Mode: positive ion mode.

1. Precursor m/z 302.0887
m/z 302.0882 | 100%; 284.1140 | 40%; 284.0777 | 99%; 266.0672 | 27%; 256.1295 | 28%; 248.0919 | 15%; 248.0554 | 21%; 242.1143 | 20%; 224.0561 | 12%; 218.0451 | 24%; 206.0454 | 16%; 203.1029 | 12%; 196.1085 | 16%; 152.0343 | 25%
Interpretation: Tentative composition C12H16NO8+. Confidence 0.53. Retention time: 26 s.
Peak assignments: 302.0882 C12H16NO8+ (precursor); 284.0777 C12H14NO7+ loss of H2O; 266.0672 C12H12NO6+ loss of 2 H2O; 248.0554 C12H10NO5+ loss of 3 H2O; 224.0561 C10H10NO5+ loss of C2H6O3; 218.0451 C11H8NO4+ loss of CH8O4; 206.0454 C10H8NO4+ loss of C2H8O4; 152.0343 C7H6NO3+

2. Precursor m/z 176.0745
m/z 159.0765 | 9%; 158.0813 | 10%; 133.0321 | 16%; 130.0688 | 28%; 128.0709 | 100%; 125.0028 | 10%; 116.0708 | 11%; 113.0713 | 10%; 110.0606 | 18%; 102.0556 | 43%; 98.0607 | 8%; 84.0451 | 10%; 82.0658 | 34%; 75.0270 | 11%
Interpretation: Ion C7H14NO2S+, likely [M+H]+ of C7H13NO2S; structure open. Confidence 0.82. Retention time: 37 s.
Peak assignments: 133.0321 C5H9O2S+ loss of C2H5N; 130.0688 C6H12NS+ loss of CH2O2; 128.0709 C6H10NO2+ loss of CH4S; 116.0708 C5H10NO2+ loss of C2H4S; 110.0606 C6H8NO+ loss of CH6OS; 102.0556 C4H8NO2+ loss of C3H6S; 98.0607 C5H8NO+ loss of C2H6OS; 84.0451 C4H6NO+ loss of C3H8OS; 82.0658 C5H8N+ loss of C2H6O2S; 75.0270 C3H7S+
Candidates, with the chance of each: 2-(ethenylamino)-4-methylsulfanylbutanoic acid, C=CNC(CCSC)C(=O)O as [M+H]+ 0.27; 2-(1-hydroxyethylamino)-4-methylsulfanylbutanoic acid, CSCCC(NC(C)O)C(=O)O as [M+H-H2O]+ 0.11; none of these 0.62

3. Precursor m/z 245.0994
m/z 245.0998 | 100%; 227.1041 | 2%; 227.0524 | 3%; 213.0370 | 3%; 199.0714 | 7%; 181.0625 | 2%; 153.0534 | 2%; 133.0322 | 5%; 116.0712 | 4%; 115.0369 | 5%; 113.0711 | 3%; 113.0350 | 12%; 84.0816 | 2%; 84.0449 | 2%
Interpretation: Small ions: 113.0711 C5H9N2O+, 113.0350 C4H5N2O2+. Retention time: 38 s.

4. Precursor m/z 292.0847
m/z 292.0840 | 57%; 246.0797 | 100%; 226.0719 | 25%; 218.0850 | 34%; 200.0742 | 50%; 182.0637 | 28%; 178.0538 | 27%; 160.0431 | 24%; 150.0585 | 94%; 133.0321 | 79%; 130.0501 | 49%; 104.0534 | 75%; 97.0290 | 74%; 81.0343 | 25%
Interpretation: Tentative formulas, best first: C11H18NO6S+ (score 0.89, explains 97%). The first would be C11H17NO6S as [M+H]+. Assuming C11H18NO6S+: assigned ions: 246.0797 C10H16NO4S+, 226.0719 C10H12NO5+, 218.0850 C9H16NO3S+, 200.0742 C9H14NO2S+, 182.0637 C9H12NOS+, 178.0538 C6H12NO3S+, 160.0431 C6H10NO2S+, 150.0585 C5H12NO2S+, 133.0321 C5H9O2S+, 130.0501 C5H8NO3+, 104.0534 C4H10NS+, 97.0290 C5H5O2+, 81.0343 C5H5O+. Mass differences fit CH2O2 to 246.0797, C2H2O3 to 218.0850, C5H8O4 to 160.0431. Retention time: 143 s.

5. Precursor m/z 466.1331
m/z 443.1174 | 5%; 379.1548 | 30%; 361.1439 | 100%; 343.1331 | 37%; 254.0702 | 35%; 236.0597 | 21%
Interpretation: Tentative formulas, best first: C25H24NO6S+ (score 0.13, explains 79%). Retention time: 296 s.

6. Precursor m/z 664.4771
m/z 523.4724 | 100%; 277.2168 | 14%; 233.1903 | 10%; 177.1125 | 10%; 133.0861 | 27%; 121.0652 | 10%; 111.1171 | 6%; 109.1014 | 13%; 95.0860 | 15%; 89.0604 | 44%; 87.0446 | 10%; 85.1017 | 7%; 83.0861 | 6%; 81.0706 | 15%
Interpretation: Tentative formulas, best first: C38H66NO8+ (score 0.32, explains 94%). Small ions: 133.0861 C6H13O3+, 121.0652 C8H9O+, 111.1171 C8H15+, 109.1014 C8H13+, 95.0860 C7H11+, 89.0604 C4H9O2+, 87.0446 C4H7O2+, 85.1017 C6H13+, 83.0861 C6H11+, 81.0706 C6H9+. Commonly read as 133.0861 (polyethylene glycol unit), 89.0604 (polyethylene glycol unit), though other structures fit. Retention time: 572 s.

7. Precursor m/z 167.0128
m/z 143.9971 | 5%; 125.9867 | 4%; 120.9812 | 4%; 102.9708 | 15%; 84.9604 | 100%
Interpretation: Probably not a sample metabolite as such: calcium adduct ion, CaC5H7N2O2+. Confidence 0.89. Retention time: 588 s.

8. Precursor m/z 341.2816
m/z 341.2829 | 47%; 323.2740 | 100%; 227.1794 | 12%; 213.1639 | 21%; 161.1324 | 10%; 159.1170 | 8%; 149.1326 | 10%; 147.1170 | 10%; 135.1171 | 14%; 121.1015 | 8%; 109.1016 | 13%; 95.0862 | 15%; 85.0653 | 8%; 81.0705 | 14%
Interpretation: Tentative composition C24H37O+. Confidence 0.79. Retention time: 591 s.
Peak assignments: 341.2829 C24H37O+ (precursor); 323.2740 C24H35+ loss of H2O; 227.1794 C17H23+; 213.1639 C16H21+; 161.1324 C12H17+; 159.1170 C12H15+; 149.1326 C11H17+; 147.1170 C11H15+; 135.1171 C10H15+; 121.1015 C9H13+; 109.1016 C8H13+; 95.0862 C7H11+; 85.0653 C5H9O+; 81.0705 C6H9+

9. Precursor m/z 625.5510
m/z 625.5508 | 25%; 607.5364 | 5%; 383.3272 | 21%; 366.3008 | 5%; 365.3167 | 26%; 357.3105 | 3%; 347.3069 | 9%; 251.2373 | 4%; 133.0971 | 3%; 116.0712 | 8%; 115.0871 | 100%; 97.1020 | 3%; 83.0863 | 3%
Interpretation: Ion C37H73N2O5+, likely [M+H]+ of C37H72N2O5; structure open. Likely class: Carboxylic acids and derivatives. Confidence 0.96. Retention time: 612 s.
Peak assignments: 625.5508 C37H73N2O5+ (precursor); 383.3272 C22H43N2O3+; 366.3008 C22H40NO3+; 365.3167 C22H41N2O2+; 116.0712 C5H10NO2+; 115.0871 C5H11N2O+
Candidates for C37H72N2O5 [M+H]+, with the chance of each: Ornithine-containing lipid, CC(C)CCCCCCCCCCCC(=O)OC(CCCCCCCCCCCC(C)C)CC(=O)NC(CCCN)C(=O)O 0.14; CCCCCCCCCCCCCCCC(=O)OC(CCCCCCCC)CCCCCCC(=O)NC(CCCN)C(=O)O 0.04; none of these 0.82

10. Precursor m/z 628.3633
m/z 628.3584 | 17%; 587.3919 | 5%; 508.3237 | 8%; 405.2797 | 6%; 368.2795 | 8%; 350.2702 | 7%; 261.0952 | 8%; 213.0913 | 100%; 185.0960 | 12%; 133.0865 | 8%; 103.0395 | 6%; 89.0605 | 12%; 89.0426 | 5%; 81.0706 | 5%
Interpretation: Small ions: 133.0865 C6H13O3+, 103.0395 C4H7O3+, 89.0605 C4H9O2+, 81.0706 C6H9+. Retention time: 628 s.

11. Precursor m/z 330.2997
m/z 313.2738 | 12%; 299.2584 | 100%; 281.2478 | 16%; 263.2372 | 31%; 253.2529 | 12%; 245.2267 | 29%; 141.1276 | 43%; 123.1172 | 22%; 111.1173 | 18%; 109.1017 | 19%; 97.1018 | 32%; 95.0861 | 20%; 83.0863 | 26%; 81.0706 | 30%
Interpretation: Ion C19H40NO3+, likely [M+NH4]+ of C19H36O3; structure open. Likely class: Fatty Acyls. Confidence 0.75. Retention time: 635 s.
Peak assignments: 313.2738 C19H37O3+ loss of NH3; 299.2584 C18H35O3+ loss of CH5N; 281.2478 C18H33O2+ loss of CH7NO; 263.2372 C18H31O+ loss of CH9NO2; 253.2529 C17H33O+ loss of C2H7NO2; 245.2267 C18H29+ loss of CH11NO3; 141.1276 C9H17O+; 123.1172 C9H15+; 111.1173 C8H15+; 109.1017 C8H13+; 97.1018 C7H13+; 95.0861 C7H11+; 83.0863 C6H11+; 81.0706 C6H9+

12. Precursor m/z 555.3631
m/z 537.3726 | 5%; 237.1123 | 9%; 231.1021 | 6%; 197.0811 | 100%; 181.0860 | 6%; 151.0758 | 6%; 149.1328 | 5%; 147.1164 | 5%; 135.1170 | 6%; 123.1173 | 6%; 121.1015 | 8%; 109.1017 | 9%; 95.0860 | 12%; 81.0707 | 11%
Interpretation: Tentative formulas, best first: C29H51N2O8+ (score 0.13, explains 89%). Small ions: 135.1170 C10H15+, 123.1173 C9H15+, 121.1015 C9H13+, 109.1017 C8H13+, 95.0860 C7H11+, 81.0707 C6H9+. Retention time: 646 s.

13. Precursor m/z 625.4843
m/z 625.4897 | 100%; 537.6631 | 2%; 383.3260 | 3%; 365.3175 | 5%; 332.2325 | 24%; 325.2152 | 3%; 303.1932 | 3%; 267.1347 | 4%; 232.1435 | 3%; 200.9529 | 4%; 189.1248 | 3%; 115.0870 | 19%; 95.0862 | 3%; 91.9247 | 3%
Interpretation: Small ions: 115.0870 C5H11N2O+, 95.0862 C7H11+. Retention time: 692 s.

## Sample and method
Sample origin: Mus musculus
Acquired on: Q Exactive
Treatment: iron-deficient diet
Method: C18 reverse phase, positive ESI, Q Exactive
Extract: methanol-water (4:1)
Time: day 96
Health: healthy
Material: feces
Project: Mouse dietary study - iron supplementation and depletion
Tags: Dietary study, iron, metals
